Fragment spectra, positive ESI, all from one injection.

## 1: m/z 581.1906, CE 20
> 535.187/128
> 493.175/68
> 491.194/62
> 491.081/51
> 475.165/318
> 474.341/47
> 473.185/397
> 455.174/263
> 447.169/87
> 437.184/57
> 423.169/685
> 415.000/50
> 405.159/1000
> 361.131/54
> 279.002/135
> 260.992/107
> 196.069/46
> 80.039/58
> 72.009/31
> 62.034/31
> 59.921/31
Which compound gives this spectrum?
Candidate ion formulas, none certain: C31H30N2NaO8+ (score 0.33, explains 78%). Precursor loses C6H8O6 to 405.159.

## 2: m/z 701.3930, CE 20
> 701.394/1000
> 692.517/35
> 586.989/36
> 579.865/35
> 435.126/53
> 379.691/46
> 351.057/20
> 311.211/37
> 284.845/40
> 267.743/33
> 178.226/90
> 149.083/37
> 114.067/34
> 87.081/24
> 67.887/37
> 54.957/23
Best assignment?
Small ions: 149.083 C7H9N4+, 114.067 C4H8N3O+, 87.081 C5H11O+.

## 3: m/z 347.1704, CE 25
> 328.159/37
> 293.137/51
> 293.069/53
> 265.144/40
> 247.132/48
> 231.138/67 [C15H19O2+]
> 207.101/38
> 189.090/56 [C12H13O2+]
> 173.096/36
> 163.112/50 [C11H15O+]
> 159.029/39
> 153.128/704 [C10H17O+]
> 145.101/51 [C11H13+]
> 141.018/431 [C6H5O4+]
> 137.132/48 [C10H17+]
> 135.117/1000 [C10H15+]
> 107.086/284 [C8H11+]
> 95.086/72 [C7H11+]
> 93.070/103 [C7H9+]
> 85.029/37
> 81.070/36
> 55.054/36
Annotation?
Likely formula C16H26O8 ([M+H]+, ion C16H27O8+).

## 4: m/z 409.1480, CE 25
> 409.147/67 [C18H26NaO9+ (precursor)]
> 368.022/38
> 345.007/38
> 233.152/102 [C13H22NaO2+]
> 233.116/1000 [C12H18NaO3+]
> 233.080/34
> 232.928/23
> 215.106/42
> 205.122/22
> 199.022/36
> 191.106/23
> 137.060/54 [C8H9O2+]
> 97.065/21
What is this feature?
Likely formula C18H26O9 ([M+Na]+, ion C18H26NaO9+).

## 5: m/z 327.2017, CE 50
> 252.910/121
> 233.036/78
> 216.890/53
> 191.016/115
> 163.039/51
> 152.062/75
> 137.850/52
> 117.070/118 [C9H9+]
> 109.065/56 [C7H9O+]
> 107.085/52 [C8H11+]
> 100.076/59
> 98.984/214
> 95.049/88 [C6H7O+]
> 93.070/55 [C7H9+]
> 91.054/48 [C7H7+]
> 89.060/1000 [C4H9O2+]
> 87.044/95 [C4H7O2+]
> 84.960/120
> 81.033/61 [C5H5O+]
> 70.065/71
> 56.965/133
> 55.054/48 [C4H7+]
Best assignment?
Tentatively heptaethylene glycol, OCCOCCOCCOCCOCCOCCOCCO (C14H30O8, [M+H]+). Class: Organooxygen compounds.
Chance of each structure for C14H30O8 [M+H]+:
  0.60 heptaethylene glycol, OCCOCCOCCOCCOCCOCCOCCO
  0.40 other

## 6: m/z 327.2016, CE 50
> 325.232/61
> 312.176/61
> 270.921/73
> 252.910/144
> 250.305/57
> 178.215/104
> 174.990/54
> 153.140/58
> 119.085/59 [C9H11+]
> 117.070/62 [C9H9+]
> 107.086/66 [C8H11+]
> 105.070/88 [C8H9+]
> 98.984/304
> 95.049/160 [C6H7O+]
> 91.054/66 [C7H7+]
> 89.060/1000 [C4H9O2+]
> 84.960/172
> 79.054/63 [C6H7+]
> 70.065/69
> 67.054/63 [C5H7+]
> 56.965/182
> 55.054/59 [C4H7+]
What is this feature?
Tentatively heptaethylene glycol, OCCOCCOCCOCCOCCOCCOCCO (C14H30O8, [M+H]+). Class: Organooxygen compounds.
Chance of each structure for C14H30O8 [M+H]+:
  0.60 heptaethylene glycol, OCCOCCOCCOCCOCCOCCOCCO
  0.40 other

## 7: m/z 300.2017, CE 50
> 255.112/53
> 240.089/136
> 239.081/64
> 227.117/301
> 227.081/116
> 212.094/117
> 211.086/89
> 210.091/70
> 199.123/171
> 198.079/58
> 197.072/59
> 182.096/69
> 165.967/66
> 146.104/51
> 133.086/86 [C6H13O3+ from *CCOCCOCCO]
> 107.085/58 [C8H11+]
> 95.085/55 [C7H11+]
> 93.070/112 [C7H9+]
> 91.054/80 [C7H7+]
> 89.060/1000 [C4H9O2+ from *CCOCCO]
> 84.960/99
> 56.965/61
Identity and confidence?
[M+NH4]+ of C12H26O7, probably Hexaethylene glycol, OCCOCCOCCOCCOCCOCCO. Class: Organooxygen compounds. This scan alone may not settle the call.
Chance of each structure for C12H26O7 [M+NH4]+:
  0.83 Hexaethylene glycol, OCCOCCOCCOCCOCCOCCO
  0.17 other

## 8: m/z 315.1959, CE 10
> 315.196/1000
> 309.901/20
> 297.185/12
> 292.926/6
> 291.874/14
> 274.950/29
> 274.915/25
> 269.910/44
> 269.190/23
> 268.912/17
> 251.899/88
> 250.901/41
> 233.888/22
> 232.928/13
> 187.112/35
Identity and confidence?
The ion is C20H27O3+.

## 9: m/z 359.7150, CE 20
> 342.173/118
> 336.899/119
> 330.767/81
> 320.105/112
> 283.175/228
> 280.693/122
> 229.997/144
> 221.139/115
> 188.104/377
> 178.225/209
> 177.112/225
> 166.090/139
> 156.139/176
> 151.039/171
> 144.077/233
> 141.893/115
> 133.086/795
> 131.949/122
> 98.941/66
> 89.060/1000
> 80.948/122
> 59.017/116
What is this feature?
Small ions: 156.139 C9H18NO+, 144.077 C5H10N3O2+, 133.086 C6H13O3+, 89.060 C4H9O2+.

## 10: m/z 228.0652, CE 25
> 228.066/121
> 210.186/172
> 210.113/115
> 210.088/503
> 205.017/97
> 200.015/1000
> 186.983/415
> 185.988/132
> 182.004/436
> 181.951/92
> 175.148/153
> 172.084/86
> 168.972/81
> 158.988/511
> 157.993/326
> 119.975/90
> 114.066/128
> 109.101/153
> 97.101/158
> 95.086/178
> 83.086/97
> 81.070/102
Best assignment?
Small ions: 114.066 C4H8N3O+, 81.070 C6H9+.

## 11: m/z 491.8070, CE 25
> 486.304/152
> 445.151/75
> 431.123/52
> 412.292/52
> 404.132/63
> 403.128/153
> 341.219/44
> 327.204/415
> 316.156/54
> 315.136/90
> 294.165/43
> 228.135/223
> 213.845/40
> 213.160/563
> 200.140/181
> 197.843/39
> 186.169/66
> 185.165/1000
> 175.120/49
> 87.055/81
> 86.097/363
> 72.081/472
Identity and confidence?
Small ions: 87.055 C3H7N2O+, 86.097 C5H12N+, 72.081 C4H10N+.

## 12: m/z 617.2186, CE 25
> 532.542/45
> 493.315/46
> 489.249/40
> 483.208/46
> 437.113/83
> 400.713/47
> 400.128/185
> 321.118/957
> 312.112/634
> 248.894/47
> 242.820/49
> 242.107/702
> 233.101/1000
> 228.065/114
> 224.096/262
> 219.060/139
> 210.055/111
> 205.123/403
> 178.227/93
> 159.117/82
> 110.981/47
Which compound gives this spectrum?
Small ions: 159.117 C12H15+.

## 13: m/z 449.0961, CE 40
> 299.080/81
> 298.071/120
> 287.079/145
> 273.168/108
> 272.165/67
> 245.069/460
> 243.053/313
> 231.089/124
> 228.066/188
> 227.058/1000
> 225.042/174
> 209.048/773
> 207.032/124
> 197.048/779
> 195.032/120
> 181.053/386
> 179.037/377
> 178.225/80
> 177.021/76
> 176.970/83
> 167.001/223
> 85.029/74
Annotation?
Candidate ion formulas, none certain: C16H22N2O11P+ (score 0.33, explains 90%); C17H22ClN2O10+ (score 0.12, explains 90%). Small ions: 85.029 C4H5O2+.

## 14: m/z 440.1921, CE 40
> 376.152/44
> 334.886/44
> 287.844/38
> 264.160/1000 [C15H22NO3+]
> 203.795/48
> 193.086/85 [C11H13O3+]
> 149.060/71 [C9H9O2+]
> 141.018/95 [C6H5O4+]
> 123.855/47
> 114.066/89
> 113.023/49 [C5H5O3+]
> 92.904/41
> 85.968/43
> 85.028/77 [C4H5O2+]
> 72.081/915 [C4H10N+]
> 54.044/46
Identity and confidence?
Likely formula C21H29NO9 ([M+H]+, ion C21H30NO9+). Class: Organooxygen compounds.

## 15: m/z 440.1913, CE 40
> 321.037/37
> 288.077/50
> 264.159/1000 [C15H22NO3+]
> 251.969/36
> 246.149/75 [C15H20NO2+]
> 246.066/47
> 228.056/52
> 201.965/31
> 193.086/75 [C11H13O3+]
> 180.034/47
> 154.122/70 [C9H16NO+]
> 149.060/50 [C9H9O2+]
> 141.018/122 [C6H5O4+]
> 131.034/49 [C5H7O4+]
> 113.023/37
> 107.086/34
> 105.057/32
> 98.060/40
> 85.028/54 [C4H5O2+]
> 73.028/40
> 72.081/863 [C4H10N+]
> 52.931/34
Which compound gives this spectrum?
Likely formula C21H29NO9 ([M+H]+, ion C21H30NO9+). Class: Organooxygen compounds.

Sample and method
Study organism: Homo sapiens
Title: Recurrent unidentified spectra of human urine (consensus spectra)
